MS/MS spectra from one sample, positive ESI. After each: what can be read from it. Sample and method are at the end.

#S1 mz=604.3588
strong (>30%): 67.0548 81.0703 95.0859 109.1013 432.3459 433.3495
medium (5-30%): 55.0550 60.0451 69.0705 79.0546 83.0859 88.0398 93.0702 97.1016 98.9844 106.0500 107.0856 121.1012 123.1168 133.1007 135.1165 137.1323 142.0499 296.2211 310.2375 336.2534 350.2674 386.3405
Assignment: Small ions: 142.0499 C6H8NO3+, 123.1168 C9H15+, 121.1012 C9H13+, 109.1013 C8H13+, 107.0856 C8H11+, 106.0500 C3H8NO3+, 97.1016 C7H13+, 95.0859 C7H11+, 93.0702 C7H9+, 88.0398 C3H6NO2+, 83.0859 C6H11+, 81.0703 C6H9+, 79.0546 C6H7+, 69.0705 C5H9+, 67.0548 C5H7+, 60.0451 C2H6NO+. RT 869 s.

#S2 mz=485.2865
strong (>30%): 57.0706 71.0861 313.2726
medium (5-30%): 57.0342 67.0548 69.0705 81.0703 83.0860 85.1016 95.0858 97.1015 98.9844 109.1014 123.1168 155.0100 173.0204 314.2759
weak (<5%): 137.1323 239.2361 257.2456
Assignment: Small ions: 123.1168 C9H15+, 109.1014 C8H13+, 97.1015 C7H13+, 95.0858 C7H11+, 85.1016 C6H13+, 83.0860 C6H11+, 81.0703 C6H9+, 71.0861 C5H11+, 69.0705 C5H9+, 67.0548 C5H7+. RT 878 s.

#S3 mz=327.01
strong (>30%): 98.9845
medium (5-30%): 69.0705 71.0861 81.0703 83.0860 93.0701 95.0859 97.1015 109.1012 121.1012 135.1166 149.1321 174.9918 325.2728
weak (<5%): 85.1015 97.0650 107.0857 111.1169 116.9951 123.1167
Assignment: Small ions: 121.1012 C9H13+, 109.1012 C8H13+, 97.1015 C7H13+, 95.0859 C7H11+, 93.0701 C7H9+, 83.0860 C6H11+, 81.0703 C6H9+, 71.0861 C5H11+, 69.0705 C5H9+. RT 875 s.

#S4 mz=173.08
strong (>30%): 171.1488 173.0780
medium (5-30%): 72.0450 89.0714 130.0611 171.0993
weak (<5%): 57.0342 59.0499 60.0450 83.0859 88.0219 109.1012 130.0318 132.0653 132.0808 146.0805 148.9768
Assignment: Small ions: 83.0859 C6H11+, 57.0342 C3H5O+. RT 871 s.

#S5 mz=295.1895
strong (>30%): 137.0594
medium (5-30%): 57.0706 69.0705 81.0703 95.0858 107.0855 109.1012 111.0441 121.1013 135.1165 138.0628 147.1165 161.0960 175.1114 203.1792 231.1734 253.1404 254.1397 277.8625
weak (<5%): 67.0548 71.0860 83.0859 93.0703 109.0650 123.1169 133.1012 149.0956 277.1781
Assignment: Small ions: 121.1013 C9H13+, 111.0441 C6H7O2+, 109.1012 C8H13+, 107.0855 C8H11+, 95.0858 C7H11+, 81.0703 C6H9+, 69.0705 C5H9+. RT 863 s.

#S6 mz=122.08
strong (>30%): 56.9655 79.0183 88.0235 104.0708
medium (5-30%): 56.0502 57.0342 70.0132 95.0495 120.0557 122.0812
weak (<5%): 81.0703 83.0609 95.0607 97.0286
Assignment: Small ions: 104.0708 C4H10NO2+. RT 862 s.

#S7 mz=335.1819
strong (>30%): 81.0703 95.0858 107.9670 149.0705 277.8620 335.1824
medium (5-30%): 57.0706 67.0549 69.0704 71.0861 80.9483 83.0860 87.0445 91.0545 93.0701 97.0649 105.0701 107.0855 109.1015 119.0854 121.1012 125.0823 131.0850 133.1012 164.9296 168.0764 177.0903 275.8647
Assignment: Small ions: 133.1012 C10H13+, 125.0823 C5H9N4+, 121.1012 C9H13+, 119.0854 C9H11+, 109.1015 C8H13+, 107.0855 C8H11+, 105.0701 C8H9+, 97.0649 C6H9O+, 95.0858 C7H11+, 93.0701 C7H9+, 91.0545 C7H7+, 87.0445 C4H7O2+, 83.0860 C6H11+, 81.0703 C6H9+, 71.0861 C5H11+, 69.0704 C5H9+, 67.0549 C5H7+, 57.0706 C4H9+. Commonly read as 91.0545 (benzyl or tropylium), though other structures fit. RT 863 s.

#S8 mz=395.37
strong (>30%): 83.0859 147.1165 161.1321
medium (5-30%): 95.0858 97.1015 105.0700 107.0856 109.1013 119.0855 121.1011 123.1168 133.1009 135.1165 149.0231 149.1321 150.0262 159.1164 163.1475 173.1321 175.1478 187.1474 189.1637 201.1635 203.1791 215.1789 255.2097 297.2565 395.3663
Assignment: Small ions: 123.1168 C9H15+, 121.1011 C9H13+, 119.0855 C9H11+, 109.1013 C8H13+, 107.0856 C8H11+, 105.0700 C8H9+, 97.1015 C7H13+, 95.0858 C7H11+, 83.0859 C6H11+. RT 877 s.

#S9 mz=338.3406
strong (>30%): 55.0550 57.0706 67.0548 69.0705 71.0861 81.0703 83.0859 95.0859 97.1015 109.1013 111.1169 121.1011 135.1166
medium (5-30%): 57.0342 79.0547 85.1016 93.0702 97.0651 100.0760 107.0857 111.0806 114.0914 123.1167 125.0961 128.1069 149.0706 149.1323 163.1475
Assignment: Small ions: 128.1069 C7H14NO+, 125.0961 C8H13O+, 123.1167 C9H15+, 121.1011 C9H13+, 114.0914 C6H12NO+, 111.1169 C8H15+, 111.0806 C7H11O+, 109.1013 C8H13+, 107.0857 C8H11+, 100.0760 C5H10NO+, 97.1015 C7H13+, 97.0651 C6H9O+, 95.0859 C7H11+, 93.0702 C7H9+, 85.1016 C6H13+, 83.0859 C6H11+, 81.0703 C6H9+, 79.0547 C6H7+, 71.0861 C5H11+, 69.0705 C5H9+, 67.0548 C5H7+. RT 867 s.

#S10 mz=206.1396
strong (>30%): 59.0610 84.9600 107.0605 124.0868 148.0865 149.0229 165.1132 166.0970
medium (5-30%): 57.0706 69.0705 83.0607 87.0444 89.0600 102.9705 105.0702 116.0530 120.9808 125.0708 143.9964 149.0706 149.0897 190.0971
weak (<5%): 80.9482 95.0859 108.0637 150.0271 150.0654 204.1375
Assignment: Small ions: 124.0868 C6H10N3+, 107.0605 C6H7N2+, 89.0600 C4H9O2+, 87.0444 C4H7O2+, 83.0607 C4H7N2+, 69.0705 C5H9+, 59.0610 C2H7N2+. RT 861 s.

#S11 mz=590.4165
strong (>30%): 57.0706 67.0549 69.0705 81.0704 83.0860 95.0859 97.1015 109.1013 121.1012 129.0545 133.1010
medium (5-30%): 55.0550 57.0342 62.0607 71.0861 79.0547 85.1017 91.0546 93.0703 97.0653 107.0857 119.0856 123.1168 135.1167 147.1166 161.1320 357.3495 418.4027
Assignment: Small ions: 135.1167 C10H15+, 133.1010 C10H13+, 129.0545 C6H9O3+, 123.1168 C9H15+, 121.1012 C9H13+, 119.0856 C9H11+, 109.1013 C8H13+, 107.0857 C8H11+, 97.1015 C7H13+, 97.0653 C6H9O+, 95.0859 C7H11+, 93.0703 C7H9+, 91.0546 C7H7+, 85.1017 C6H13+, 83.0860 C6H11+, 81.0704 C6H9+, 79.0547 C6H7+, 71.0861 C5H11+, 69.0705 C5H9+, 67.0549 C5H7+, 62.0607 C2H8NO+. Commonly read as 91.0546 (benzyl or tropylium), though other structures fit. RT 878 s.

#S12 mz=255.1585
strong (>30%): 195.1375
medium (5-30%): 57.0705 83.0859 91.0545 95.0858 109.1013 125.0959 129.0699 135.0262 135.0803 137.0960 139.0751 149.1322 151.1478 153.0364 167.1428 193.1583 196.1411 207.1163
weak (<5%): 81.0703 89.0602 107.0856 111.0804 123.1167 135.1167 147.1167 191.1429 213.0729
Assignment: Small ions: 137.0960 C9H13O+, 135.0803 C9H11O+, 125.0959 C8H13O+, 109.1013 C8H13+, 95.0858 C7H11+, 91.0545 C7H7+, 83.0859 C6H11+, 57.0705 C4H9+. RT 873 s.

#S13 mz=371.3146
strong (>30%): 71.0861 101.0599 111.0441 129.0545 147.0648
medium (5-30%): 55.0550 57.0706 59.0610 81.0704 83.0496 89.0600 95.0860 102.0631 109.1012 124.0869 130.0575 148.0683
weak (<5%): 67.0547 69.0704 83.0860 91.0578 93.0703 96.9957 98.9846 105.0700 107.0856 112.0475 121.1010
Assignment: Small ions: 129.0545 C6H9O3+, 124.0869 C6H10N3+, 111.0441 C6H7O2+, 109.1012 C8H13+, 101.0599 C5H9O2+, 95.0860 C7H11+, 89.0600 C4H9O2+, 83.0496 C5H7O+, 81.0704 C6H9+, 71.0861 C5H11+, 59.0610 C2H7N2+. RT 877 s.

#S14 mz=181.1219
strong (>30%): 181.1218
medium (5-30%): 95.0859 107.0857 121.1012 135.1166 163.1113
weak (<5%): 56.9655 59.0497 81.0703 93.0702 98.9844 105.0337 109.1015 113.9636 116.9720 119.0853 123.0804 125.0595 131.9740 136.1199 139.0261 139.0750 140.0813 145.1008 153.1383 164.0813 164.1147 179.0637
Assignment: Small ions: 123.0804 C8H11O+, 121.1012 C9H13+, 119.0853 C9H11+, 109.1015 C8H13+, 107.0857 C8H11+, 95.0859 C7H11+, 93.0702 C7H9+, 81.0703 C6H9+, 59.0497 C3H7O+. RT 868 s.

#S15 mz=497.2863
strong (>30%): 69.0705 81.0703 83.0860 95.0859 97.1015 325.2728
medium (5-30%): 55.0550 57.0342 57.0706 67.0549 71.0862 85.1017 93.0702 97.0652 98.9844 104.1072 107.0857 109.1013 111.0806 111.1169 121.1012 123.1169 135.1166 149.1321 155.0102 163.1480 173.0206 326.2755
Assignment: Small ions: 123.1169 C9H15+, 121.1012 C9H13+, 111.1169 C8H15+, 111.0806 C7H11O+, 109.1013 C8H13+, 107.0857 C8H11+, 104.1072 C5H14NO+, 97.1015 C7H13+, 97.0652 C6H9O+, 95.0859 C7H11+, 93.0702 C7H9+, 85.1017 C6H13+, 83.0860 C6H11+, 81.0703 C6H9+, 71.0862 C5H11+, 69.0705 C5H9+, 67.0549 C5H7+, 57.0706 C4H9+. Commonly read as 104.1072 (choline), though other structures fit. RT 864 s.

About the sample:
Sample origin: Nostoc punctiforme
Instrument: Q Exactive
Preparation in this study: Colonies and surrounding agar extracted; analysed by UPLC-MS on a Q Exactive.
Sample metadata: genotype: pks2 knockout; strain: ATCC 29133 (PCC 73102); medium: BG11 agar (with nitrogen); extract: colony and surrounding agar
Dataset: Nostoc punctiforme ATCC 29133
Repository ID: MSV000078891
